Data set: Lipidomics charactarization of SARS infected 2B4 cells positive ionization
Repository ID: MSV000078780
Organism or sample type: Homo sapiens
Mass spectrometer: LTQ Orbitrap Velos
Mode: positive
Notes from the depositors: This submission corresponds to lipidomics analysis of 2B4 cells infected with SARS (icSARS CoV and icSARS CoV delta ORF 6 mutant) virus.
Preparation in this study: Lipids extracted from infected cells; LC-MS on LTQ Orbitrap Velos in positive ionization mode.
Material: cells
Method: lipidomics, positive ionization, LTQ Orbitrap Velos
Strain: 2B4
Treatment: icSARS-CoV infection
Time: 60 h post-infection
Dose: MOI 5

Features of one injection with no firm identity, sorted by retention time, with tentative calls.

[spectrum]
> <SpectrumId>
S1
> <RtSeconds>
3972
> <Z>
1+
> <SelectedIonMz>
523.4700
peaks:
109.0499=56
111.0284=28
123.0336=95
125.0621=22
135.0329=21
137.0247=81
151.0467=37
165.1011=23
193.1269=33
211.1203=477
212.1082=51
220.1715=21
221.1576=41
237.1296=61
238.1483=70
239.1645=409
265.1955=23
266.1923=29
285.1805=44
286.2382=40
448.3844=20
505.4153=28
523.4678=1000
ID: Ion formula C33H63O4+; adduct and structure open. This scan alone may not settle the call.

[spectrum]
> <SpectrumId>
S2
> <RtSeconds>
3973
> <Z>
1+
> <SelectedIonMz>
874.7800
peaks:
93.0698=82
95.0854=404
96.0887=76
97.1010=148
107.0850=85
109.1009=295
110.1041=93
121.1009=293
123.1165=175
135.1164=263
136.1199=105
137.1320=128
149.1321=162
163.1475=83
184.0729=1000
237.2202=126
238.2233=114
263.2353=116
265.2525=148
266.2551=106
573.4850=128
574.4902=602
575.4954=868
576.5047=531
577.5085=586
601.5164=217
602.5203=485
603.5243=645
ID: Low-mass fragments fit 163.1475 C12H19+, 149.1321 C11H17+, 137.1320 C10H17+, 135.1164 C10H15+, 123.1165 C9H15+, 121.1009 C9H13+, 109.1009 C8H13+, 107.0850 C8H11+, 97.1010 C7H13+, 95.0854 C7H11+, 93.0698 C7H9+.

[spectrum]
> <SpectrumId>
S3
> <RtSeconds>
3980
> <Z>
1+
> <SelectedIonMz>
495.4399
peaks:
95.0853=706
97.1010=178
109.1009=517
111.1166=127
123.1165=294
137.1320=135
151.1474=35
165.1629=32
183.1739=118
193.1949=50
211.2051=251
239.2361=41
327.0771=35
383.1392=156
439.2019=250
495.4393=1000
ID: Ion formula probably C31H59O4+.
Peak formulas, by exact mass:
495.4393 = C31H59O4+ (precursor)
239.2361 = C16H31O+
211.2051 = C14H27O+
193.1949 = C14H25+
183.1739 = C12H23O+
165.1629 = C12H21+
151.1474 = C11H19+
137.1320 = C10H17+
123.1165 = C9H15+
111.1166 = C8H15+
109.1009 = C8H13+
97.1010 = C7H13+
95.0853 = C7H11+

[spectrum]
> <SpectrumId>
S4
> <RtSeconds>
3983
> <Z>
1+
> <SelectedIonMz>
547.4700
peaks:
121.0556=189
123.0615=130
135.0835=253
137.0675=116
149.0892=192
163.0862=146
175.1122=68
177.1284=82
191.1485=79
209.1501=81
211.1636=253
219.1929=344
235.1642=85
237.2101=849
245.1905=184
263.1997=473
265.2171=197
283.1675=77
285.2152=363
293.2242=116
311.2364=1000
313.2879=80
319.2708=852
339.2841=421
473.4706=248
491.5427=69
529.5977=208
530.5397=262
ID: Ion formula C35H63O4+; adduct and structure open. This scan alone may not settle the call. Some main peaks are unassigned, so the spectrum may be mixed.

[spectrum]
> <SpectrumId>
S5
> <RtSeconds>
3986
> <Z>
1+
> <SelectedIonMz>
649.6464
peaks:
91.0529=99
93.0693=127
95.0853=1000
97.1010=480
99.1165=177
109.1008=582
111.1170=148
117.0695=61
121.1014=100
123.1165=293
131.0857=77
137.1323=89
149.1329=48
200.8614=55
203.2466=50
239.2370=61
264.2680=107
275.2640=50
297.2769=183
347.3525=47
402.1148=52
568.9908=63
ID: Ranked ion formulas (unconfirmed): C43H85O3+, score 0.82. Top candidate: [M+H]+ of C43H84O3. Under C43H85O3+: assigned ions: 297.2769 C19H37O2+, 239.2370 C16H31O+, 149.1329 C11H17+, 137.1323 C10H17+, 131.0857 C10H11+, 123.1165 C9H15+, 121.1014 C9H13+, 117.0695 C9H9+, 111.1170 C8H15+, 109.1008 C8H13+, 99.1165 C7H15+, 97.1010 C7H13+, 95.0853 C7H11+, 93.0693 C7H9+.

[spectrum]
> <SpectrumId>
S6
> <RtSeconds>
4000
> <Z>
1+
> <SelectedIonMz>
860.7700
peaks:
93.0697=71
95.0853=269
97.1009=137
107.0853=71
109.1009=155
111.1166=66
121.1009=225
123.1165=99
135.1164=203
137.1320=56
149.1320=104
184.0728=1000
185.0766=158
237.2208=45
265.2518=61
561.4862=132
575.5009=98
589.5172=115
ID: Low-mass fragments fit 149.1320 C11H17+, 137.1320 C10H17+, 135.1164 C10H15+, 123.1165 C9H15+, 121.1009 C9H13+, 111.1166 C8H15+, 109.1009 C8H13+, 107.0853 C8H11+, 97.1009 C7H13+, 95.0853 C7H11+, 93.0697 C7H9+.

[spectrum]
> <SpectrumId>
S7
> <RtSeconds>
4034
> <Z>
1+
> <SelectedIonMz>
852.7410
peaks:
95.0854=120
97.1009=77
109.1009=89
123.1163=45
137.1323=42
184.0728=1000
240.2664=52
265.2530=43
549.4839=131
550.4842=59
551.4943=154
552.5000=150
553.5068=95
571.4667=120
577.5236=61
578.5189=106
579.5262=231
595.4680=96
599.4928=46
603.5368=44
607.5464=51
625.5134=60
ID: Low-mass fragments fit 109.1009 C8H13+, 97.1009 C7H13+, 95.0854 C7H11+.

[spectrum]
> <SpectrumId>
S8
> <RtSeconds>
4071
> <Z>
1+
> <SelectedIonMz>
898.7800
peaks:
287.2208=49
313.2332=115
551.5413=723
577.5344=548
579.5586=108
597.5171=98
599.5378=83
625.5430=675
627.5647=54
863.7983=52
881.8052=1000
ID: Ion formula probably C57H104NO6+.
Peak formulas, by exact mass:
625.5430 = C41H71NO3+•
599.5378 = C40H71O3+
577.5344 = C41H69O+
287.2208 = C16H31O4+

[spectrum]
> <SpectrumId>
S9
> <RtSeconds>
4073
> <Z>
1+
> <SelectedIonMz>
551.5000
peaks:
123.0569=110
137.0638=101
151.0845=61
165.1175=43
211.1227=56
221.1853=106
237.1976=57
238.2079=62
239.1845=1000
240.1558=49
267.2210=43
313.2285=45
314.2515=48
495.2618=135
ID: Ion formula C35H67O4+; adduct and structure open. This scan alone may not settle the call.

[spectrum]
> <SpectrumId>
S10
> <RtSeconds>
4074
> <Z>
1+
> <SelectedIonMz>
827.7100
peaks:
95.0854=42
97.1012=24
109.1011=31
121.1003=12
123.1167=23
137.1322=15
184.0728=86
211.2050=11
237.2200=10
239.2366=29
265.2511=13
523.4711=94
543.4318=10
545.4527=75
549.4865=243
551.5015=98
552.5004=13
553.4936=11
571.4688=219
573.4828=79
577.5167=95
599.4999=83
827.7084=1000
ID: Low-mass fragments fit 137.1322 C10H17+, 123.1167 C9H15+, 109.1011 C8H13+, 97.1012 C7H13+, 95.0854 C7H11+.

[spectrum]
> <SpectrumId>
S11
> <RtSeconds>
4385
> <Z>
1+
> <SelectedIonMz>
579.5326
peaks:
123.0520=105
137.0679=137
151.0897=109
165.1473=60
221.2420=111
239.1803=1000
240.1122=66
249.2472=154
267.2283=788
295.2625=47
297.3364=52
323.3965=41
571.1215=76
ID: Ion formula C37H71O4+; adduct and structure open. This scan alone may not settle the call.

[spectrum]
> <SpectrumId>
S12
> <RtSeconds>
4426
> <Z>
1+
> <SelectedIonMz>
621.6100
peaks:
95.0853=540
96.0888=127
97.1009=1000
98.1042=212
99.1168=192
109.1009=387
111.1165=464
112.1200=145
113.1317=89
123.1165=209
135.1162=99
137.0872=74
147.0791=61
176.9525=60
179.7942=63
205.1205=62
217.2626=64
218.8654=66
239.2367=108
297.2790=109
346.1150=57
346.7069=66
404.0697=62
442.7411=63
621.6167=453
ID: Low-mass fragments fit 135.1162 C10H15+, 123.1165 C9H15+, 113.1317 C8H17+, 111.1165 C8H15+, 109.1009 C8H13+, 99.1168 C7H15+, 97.1009 C7H13+, 95.0853 C7H11+.

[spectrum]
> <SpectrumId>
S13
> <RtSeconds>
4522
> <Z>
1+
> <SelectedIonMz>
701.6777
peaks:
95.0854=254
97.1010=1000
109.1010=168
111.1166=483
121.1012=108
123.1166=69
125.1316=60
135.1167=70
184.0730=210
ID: Ranked ion formulas (unconfirmed): C47H89O3+, score 0.78. Top candidate: [M+H]+ of C47H88O3. Under C47H89O3+: fragment formulas: 135.1167 C10H15+, 125.1316 C9H17+, 123.1166 C9H15+, 121.1012 C9H13+, 111.1166 C8H15+, 109.1010 C8H13+, 97.1010 C7H13+, 95.0854 C7H11+.

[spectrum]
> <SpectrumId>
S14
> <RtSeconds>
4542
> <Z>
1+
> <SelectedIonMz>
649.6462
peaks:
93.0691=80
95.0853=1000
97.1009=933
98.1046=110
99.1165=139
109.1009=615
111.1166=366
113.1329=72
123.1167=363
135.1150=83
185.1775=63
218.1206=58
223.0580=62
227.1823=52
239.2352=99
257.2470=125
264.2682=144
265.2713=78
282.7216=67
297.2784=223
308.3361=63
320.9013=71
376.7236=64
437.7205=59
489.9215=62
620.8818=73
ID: Ranked ion formulas (unconfirmed): C43H85O3+, score 0.78. Top candidate: [M+H]+ of C43H84O3. Under C43H85O3+: peaks explained: 297.2784 C19H37O2+, 257.2470 C16H33O2+, 239.2352 C16H31O+, 123.1167 C9H15+, 113.1329 C8H17+, 111.1166 C8H15+, 109.1009 C8H13+, 99.1165 C7H15+, 97.1009 C7H13+, 95.0853 C7H11+, 93.0691 C7H9+.
